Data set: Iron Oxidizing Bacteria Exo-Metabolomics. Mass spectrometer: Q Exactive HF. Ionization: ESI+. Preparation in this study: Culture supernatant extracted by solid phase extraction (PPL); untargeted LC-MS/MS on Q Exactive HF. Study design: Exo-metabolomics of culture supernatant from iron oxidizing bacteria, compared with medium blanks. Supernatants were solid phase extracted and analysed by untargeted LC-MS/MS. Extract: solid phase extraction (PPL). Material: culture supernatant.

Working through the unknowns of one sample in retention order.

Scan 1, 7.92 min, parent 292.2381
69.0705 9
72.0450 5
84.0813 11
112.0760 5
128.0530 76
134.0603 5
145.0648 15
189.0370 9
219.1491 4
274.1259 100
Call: By mass alone: 84.0813 C5H10N+, 69.0705 C5H9+.

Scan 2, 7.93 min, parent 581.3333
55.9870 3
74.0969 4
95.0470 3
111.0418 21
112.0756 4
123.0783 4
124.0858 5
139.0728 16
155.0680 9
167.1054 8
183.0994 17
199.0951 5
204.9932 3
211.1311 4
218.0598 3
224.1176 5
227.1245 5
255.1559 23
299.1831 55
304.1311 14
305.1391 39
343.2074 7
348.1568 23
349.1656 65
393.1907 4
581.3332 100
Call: By mass alone: 112.0756 C6H10NO+, 74.0969 C4H12N+.

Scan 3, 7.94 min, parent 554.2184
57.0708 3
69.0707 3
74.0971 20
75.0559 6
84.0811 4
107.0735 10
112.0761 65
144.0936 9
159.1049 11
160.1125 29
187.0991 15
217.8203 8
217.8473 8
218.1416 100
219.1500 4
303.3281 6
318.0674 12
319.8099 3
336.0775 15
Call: By mass alone: 160.1125 C11H14N+, 112.0761 C6H10NO+, 75.0559 C2H7N2O+, 74.0971 C4H12N+.

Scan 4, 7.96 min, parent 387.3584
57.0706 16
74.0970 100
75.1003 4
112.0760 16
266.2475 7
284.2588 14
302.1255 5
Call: Best ion formula, uncertain: C22H47N2O3+.
Assigned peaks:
  m/z 57.0706 C4H9+
  m/z 74.0970 C4H12N+
  m/z 112.0760 C6H10NO+
  m/z 284.2588 C17H34NO2+

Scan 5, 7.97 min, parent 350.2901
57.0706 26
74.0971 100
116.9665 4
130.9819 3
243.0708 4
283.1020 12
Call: Best ion formula, uncertain: C18H40NO5+.
Assigned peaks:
  m/z 57.0706 C4H9+
  m/z 74.0971 C4H12N+

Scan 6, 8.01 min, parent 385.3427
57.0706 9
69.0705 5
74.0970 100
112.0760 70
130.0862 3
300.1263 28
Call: Best ion formula, uncertain: C22H45N2O3+. The call may need more than this one scan.
Possible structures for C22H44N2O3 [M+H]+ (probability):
  Lys-C16:0, CCCCCCCCCCCCCCCC(=O)NC(CCCCN)C(=O)O 0.09
  2-amino-6-(hexadecanoylamino)hexanoic acid, CCCCCCCCCCCCCCCC(=O)NCCCCC(N)C(=O)O 0.03
  something else 0.88
Assigned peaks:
  m/z 57.0706 C4H9+
  m/z 69.0705 C5H9+
  m/z 74.0970 C4H12N+
  m/z 112.0760 C6H10NO+

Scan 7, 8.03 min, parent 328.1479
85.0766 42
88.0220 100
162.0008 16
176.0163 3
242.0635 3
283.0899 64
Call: Precursor loses C2H7N to 283.0899. By mass alone: 85.0766 C4H9N2+.

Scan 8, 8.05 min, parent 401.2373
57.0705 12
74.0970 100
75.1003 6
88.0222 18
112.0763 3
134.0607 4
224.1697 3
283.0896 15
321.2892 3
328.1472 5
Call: Tentative formulas, best first: C22H33N4OS+, score 0.61. The first would be C22H32N4OS as [M+H]+. Assuming C22H33N4OS+: fragments: 88.0222 C3H6NS+, 74.0970 C4H12N+, 57.0705 C4H9+.

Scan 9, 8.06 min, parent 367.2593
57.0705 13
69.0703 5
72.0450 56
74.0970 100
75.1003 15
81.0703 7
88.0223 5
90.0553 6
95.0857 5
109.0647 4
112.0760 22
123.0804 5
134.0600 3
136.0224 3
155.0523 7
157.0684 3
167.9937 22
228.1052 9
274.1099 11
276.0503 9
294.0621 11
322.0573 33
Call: Best ion formula, uncertain: C20H35N2O4+.
Assigned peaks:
  m/z 57.0705 C4H9+
  m/z 69.0703 C5H9+
  m/z 72.0450 C3H6NO+
  m/z 74.0970 C4H12N+
  m/z 81.0703 C6H9+
  m/z 90.0553 C3H8NO2+
  m/z 95.0857 C7H11+
  m/z 112.0760 C6H10NO+
  m/z 123.0804 C8H11O+

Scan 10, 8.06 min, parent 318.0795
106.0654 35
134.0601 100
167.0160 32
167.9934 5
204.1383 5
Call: C16H16NO4S+; most likely C16H15NO4S as [M+H]+. No structure assigned.
Assigned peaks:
  m/z 106.0654 C7H8N+
  m/z 134.0601 C8H8NO+
  m/z 167.0160 C8H7O2S+

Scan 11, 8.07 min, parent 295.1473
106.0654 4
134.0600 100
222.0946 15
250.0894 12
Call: Precursor loses C2H7N to 250.0894. By mass alone: 134.0600 C8H8NO+. Tentative formulas, best first: C15H23N2O2S+, score 0.27.

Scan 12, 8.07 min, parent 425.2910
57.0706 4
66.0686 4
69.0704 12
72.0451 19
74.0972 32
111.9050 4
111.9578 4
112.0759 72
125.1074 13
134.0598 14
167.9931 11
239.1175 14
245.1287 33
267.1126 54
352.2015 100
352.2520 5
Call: By mass alone: 125.1074 C7H13N2+, 112.0759 C6H10NO+, 72.0451 C3H6NO+, 69.0704 C5H9+.

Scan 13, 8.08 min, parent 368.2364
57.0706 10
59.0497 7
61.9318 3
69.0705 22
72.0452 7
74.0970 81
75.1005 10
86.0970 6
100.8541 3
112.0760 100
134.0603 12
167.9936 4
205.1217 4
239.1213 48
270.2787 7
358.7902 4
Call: Tentative formulas, best first: C19H34N3O2S+, score 0.60. The first would be C19H33N3O2S as [M+H]+. Assuming C19H34N3O2S+: assigned ions: 239.1213 C12H19N2OS+, 134.0603 C8H8NO+, 112.0760 C6H10NO+, 86.0970 C5H12N+, 74.0970 C4H12N+, 72.0452 C3H6NO+, 69.0705 C5H9+, 59.0497 C3H7O+, 57.0706 C4H9+.

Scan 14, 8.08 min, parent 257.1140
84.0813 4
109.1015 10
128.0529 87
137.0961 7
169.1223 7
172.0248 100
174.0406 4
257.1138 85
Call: Tentatively 1,2-di(piperidin-1-yl)ethane-1,2-dithione, S=C(C(=S)N1CCCCC1)N1CCCCC1 (C12H20N2S2, [M+H]+).
Possible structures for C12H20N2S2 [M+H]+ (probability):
  1,2-di(piperidin-1-yl)ethane-1,2-dithione, S=C(C(=S)N1CCCCC1)N1CCCCC1 0.56
  something else 0.44
Assigned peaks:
  m/z 84.0813 C5H10N+
  m/z 109.1015 C8H13+
  m/z 128.0529 C6H10NS+
  m/z 172.0248 C7H10NS2+ (C5H11N lost)
  m/z 257.1138 C12H21N2S2+ precursor

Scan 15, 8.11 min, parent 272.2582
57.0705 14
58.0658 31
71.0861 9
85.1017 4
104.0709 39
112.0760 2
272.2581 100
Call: [M+H]+ of C16H33NO2; probably 2-(Dodecyldimethylammonio)acetate, CCCCCCCCCCCC[N+](C)(C)CC(=O)[O-] or a near isomer. Likely class: Carboxylic acids and derivatives.
Possible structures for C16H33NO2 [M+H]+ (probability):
  2-(Dodecyldimethylammonio)acetate, CCCCCCCCCCCC[N+](C)(C)CC(=O)[O-] 0.82
  something else 0.18
Assigned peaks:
  m/z 57.0705 C4H9+
  m/z 58.0658 C3H8N+
  m/z 71.0861 C5H11+
  m/z 85.1017 C6H13+
  m/z 104.0709 C4H10NO2+
  m/z 112.0760 C6H10NO+
  m/z 272.2581 C16H34NO2+ precursor

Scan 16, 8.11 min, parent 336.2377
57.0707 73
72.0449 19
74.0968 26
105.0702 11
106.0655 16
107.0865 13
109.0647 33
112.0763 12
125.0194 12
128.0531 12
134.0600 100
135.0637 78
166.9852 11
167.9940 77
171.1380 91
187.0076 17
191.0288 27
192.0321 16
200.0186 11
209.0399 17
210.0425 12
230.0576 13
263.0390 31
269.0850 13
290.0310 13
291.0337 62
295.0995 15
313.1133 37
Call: By mass alone: 171.1380 C10H19O2+, 134.0600 C8H8NO+, 112.0763 C6H10NO+, 109.0647 C7H9O+, 106.0655 C7H8N+, 105.0702 C8H9+, 74.0968 C4H12N+, 72.0449 C3H6NO+.

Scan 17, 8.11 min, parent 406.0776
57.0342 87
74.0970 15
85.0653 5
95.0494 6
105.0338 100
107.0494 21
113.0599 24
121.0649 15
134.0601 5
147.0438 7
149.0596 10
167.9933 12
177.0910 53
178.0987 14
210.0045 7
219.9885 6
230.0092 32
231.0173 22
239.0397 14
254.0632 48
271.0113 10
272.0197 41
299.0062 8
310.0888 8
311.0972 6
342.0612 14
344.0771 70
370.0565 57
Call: Precursor loses 2 H2O to 370.0565. By mass alone: 121.0649 C8H9O+, 113.0599 C6H9O2+, 107.0494 C7H7O+, 95.0494 C6H7O+, 85.0653 C5H9O+, 74.0970 C4H12N+, 57.0342 C3H5O+.

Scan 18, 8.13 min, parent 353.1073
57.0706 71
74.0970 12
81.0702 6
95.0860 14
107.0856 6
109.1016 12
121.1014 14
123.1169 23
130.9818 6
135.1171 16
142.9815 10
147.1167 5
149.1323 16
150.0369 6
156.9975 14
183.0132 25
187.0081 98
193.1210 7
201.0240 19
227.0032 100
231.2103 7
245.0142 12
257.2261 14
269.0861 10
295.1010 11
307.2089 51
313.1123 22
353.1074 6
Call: By mass alone: 135.1171 C10H15+, 123.1169 C9H15+, 121.1014 C9H13+, 109.1016 C8H13+, 107.0856 C8H11+, 95.0860 C7H11+, 81.0702 C6H9+, 74.0970 C4H12N+.

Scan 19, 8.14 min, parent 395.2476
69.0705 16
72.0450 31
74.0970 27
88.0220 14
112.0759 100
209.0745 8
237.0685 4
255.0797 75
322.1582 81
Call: By mass alone: 112.0759 C6H10NO+, 74.0970 C4H12N+, 72.0450 C3H6NO+, 69.0705 C5H9+.
